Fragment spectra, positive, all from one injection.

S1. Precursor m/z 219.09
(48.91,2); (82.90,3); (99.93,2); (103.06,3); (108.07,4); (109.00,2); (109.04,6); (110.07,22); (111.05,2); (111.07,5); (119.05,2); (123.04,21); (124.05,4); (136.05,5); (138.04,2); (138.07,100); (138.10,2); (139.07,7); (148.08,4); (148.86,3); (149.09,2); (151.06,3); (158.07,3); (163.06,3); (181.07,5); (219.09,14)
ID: Likely DMPX, C#CCn1c(=O)c2c(ncn2C)n(C)c1=O (C10H10N4O2, [M+H]+). Likely class: Imidazopyrimidines. Confidence 0.75. Elutes at 192 s.
Structure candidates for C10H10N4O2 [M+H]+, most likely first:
  DMPX, C#CCn1c(=O)c2c(ncn2C)n(C)c1=O: 75%
  something else: 25%

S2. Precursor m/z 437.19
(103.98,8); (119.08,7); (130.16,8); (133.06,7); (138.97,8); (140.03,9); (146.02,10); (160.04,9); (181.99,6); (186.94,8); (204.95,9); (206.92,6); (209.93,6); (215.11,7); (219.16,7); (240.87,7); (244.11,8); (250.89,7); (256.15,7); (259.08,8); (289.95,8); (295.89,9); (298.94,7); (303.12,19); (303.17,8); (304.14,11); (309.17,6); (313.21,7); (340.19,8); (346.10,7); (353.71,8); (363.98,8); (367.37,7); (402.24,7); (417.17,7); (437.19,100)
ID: Best ion formula, uncertain: C24H30NaO6+. Another ion of the same compound would help confirm this. Elutes at 312 s.

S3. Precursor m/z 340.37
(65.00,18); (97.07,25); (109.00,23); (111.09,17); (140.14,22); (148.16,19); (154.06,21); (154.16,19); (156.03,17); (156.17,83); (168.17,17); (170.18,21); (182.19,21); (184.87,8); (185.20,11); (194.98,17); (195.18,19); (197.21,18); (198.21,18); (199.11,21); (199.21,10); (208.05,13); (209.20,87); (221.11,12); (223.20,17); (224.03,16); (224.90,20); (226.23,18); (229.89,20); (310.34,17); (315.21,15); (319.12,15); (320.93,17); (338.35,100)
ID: Best ion formula, uncertain: C21H46N3+. Elutes at 238 s.

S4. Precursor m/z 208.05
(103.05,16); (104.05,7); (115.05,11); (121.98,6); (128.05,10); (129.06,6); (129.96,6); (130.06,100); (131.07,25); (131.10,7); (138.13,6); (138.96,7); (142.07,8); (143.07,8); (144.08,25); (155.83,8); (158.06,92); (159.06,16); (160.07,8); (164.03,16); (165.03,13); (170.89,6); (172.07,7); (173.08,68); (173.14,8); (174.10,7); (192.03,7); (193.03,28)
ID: Ion C11H11ClNO+, likely [M+H]+ of C11H10ClNO; structure open. Confidence 0.79. Elutes at 243 s.

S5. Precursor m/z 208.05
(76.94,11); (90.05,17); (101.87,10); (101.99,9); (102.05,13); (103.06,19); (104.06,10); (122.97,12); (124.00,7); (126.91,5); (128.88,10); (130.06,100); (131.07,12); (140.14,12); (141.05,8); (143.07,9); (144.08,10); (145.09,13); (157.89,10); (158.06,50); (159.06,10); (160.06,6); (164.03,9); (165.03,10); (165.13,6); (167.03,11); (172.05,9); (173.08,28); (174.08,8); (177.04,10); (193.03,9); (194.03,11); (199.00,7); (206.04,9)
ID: Best ion formula, uncertain: C11H11ClNO+. Confidence 0.52. Elutes at 236 s.

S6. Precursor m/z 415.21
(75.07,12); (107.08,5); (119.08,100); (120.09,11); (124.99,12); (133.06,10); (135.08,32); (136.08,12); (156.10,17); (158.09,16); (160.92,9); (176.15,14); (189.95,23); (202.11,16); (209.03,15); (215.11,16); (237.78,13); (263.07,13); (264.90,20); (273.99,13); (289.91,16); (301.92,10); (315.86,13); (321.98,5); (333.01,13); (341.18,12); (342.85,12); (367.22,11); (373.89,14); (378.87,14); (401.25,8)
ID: Best ion formula, uncertain: C24H31O6+. Elutes at 311 s.

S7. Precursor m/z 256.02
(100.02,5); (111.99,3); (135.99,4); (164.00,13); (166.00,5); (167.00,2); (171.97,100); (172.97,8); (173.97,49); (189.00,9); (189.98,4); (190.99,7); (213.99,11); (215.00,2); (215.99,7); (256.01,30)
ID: Tentatively Irsogladine, Nc1nc(N)nc(-c2cc(Cl)ccc2Cl)n1 (C9H7Cl2N5, [M+H]+). Confidence 0.54. Elutes at 202 s.
Structure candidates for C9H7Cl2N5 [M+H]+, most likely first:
  Irsogladine, Nc1nc(N)nc(-c2cc(Cl)ccc2Cl)n1: 54%
  6-(2,3-dichlorophenyl)-1,3,5-triazine-2,4-diamine, Nc1nc(N)nc(-c2cccc(Cl)c2Cl)n1: 13%
  6-(2,6-dichlorophenyl)-1,3,5-triazine-2,4-diamine, Nc1nc(N)nc(-c2c(Cl)cccc2Cl)n1: 4%
  something else: 29%

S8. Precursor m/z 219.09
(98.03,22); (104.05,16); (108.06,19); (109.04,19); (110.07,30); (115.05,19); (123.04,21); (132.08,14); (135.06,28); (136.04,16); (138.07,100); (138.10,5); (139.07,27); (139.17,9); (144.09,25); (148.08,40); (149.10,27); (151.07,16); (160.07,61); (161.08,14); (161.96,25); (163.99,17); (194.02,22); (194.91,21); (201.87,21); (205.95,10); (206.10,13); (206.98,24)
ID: Best ion formula, uncertain: C10H11N4O2+. Elutes at 193 s.

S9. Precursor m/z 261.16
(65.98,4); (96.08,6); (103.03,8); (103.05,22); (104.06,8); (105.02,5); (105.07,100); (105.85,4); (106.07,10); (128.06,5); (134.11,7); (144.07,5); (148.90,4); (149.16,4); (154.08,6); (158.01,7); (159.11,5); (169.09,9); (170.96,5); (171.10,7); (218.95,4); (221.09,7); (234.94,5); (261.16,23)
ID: Tentatively fenspiride, OC1=NCC2(CCN(CCc3ccccc3)CC2)O1 (C15H20N2O2, [M+H]+). Confidence 0.54. Elutes at 166 s.
Structure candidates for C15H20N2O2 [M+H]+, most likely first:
  fenspiride, OC1=NCC2(CCN(CCc3ccccc3)CC2)O1: 54%
  something else: 46%

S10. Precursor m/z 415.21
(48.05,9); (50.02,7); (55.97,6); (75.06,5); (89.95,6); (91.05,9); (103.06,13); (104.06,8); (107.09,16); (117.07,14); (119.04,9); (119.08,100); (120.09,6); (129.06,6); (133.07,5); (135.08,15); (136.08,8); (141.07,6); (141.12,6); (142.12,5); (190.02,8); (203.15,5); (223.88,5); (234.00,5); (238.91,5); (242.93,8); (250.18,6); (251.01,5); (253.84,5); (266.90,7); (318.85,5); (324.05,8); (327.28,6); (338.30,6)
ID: Tentatively CC(=O)OCC(=CC(=O)O)CCC1C(C=O)=CC(O)C2C(C)(C)CCCC12C or a related isomer (C22H32O6, [M+Na]+). Confidence 0.57. Elutes at 312 s.
Structure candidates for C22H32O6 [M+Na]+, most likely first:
  CC(=O)OCC(=CC(=O)O)CCC1C(C=O)=CC(O)C2C(C)(C)CCCC12C: 43%
  something else: 57%

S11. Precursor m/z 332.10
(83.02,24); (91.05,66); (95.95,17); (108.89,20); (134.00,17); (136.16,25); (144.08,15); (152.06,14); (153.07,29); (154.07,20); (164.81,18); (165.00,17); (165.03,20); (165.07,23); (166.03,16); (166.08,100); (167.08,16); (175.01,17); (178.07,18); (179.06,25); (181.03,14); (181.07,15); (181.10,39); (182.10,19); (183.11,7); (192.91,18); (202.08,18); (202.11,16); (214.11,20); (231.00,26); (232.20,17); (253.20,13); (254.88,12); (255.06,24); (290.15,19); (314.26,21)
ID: Tentatively benzyl N-[(2S)-4-chloro-3-oxo-1-phenylbutan-2-yl]carbamate, O=C(NC(Cc1ccccc1)C(=O)CCl)OCc1ccccc1 or a related isomer (C18H18ClNO3, [M+H]+). Elutes at 286 s.

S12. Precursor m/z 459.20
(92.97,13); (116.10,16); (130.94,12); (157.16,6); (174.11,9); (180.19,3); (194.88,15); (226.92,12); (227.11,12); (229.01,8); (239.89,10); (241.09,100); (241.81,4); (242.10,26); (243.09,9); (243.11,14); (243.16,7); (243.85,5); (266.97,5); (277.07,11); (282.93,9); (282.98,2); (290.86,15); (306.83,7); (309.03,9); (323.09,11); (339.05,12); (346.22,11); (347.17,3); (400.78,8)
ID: Tentatively N-Acetylserotonin, CC(=O)NCCc1c[nH]c2ccc(O)cc12 or a related isomer (C12H14N2O2, [2M+Na]+). Another ion of the same compound would help confirm this. Confidence 0.63. Elutes at 178 s.

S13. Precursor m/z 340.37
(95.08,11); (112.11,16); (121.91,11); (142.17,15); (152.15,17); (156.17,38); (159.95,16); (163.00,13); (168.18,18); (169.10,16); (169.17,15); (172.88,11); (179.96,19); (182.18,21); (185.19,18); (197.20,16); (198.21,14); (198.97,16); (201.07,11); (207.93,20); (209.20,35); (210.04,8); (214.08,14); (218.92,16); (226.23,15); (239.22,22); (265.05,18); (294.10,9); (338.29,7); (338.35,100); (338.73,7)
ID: Ion formula C21H46N3+; adduct and structure open. This scan alone may not settle the call. Elutes at 246 s.

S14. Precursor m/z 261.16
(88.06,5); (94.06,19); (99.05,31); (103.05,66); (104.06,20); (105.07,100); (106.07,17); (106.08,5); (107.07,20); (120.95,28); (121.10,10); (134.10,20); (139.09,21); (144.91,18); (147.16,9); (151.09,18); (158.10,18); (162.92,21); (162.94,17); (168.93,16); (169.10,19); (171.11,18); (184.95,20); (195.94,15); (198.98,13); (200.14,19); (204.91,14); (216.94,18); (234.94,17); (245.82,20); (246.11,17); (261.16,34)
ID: Tentatively fenspiride, OC1=NCC2(CCN(CCc3ccccc3)CC2)O1 (C15H20N2O2, [M+H]+). Elutes at 160 s.

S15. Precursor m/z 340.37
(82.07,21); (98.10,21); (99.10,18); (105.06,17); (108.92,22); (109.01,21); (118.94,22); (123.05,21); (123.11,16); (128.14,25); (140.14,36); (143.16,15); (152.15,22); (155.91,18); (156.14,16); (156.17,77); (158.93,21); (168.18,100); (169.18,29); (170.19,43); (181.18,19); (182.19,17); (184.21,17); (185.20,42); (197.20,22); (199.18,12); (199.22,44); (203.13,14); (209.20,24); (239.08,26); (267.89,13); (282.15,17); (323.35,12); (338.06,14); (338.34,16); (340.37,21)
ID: Tentatively hexetidine, CCCCC(CC)CN1CN(CC(CC)CCCC)CC(C)(N)C1 (C21H45N3, [M+H]+). Elutes at 234 s.

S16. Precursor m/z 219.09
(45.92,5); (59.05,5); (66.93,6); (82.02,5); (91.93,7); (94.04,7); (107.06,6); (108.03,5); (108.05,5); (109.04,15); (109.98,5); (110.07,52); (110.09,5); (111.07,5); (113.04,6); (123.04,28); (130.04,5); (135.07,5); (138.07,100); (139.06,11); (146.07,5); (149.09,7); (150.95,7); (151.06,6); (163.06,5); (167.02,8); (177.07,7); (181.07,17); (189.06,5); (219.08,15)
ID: Likely DMPX, C#CCn1c(=O)c2c(ncn2C)n(C)c1=O (C10H10N4O2, [M+H]+). Confidence 0.74. Elutes at 191 s.
Structure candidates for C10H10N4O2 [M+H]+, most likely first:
  DMPX, C#CCn1c(=O)c2c(ncn2C)n(C)c1=O: 74%
  something else: 26%

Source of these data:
Acquired on: maXis
Extract: methanol
Dose: 10 µM
Run type: standard
Project: NIH Pharmacologically Active Library
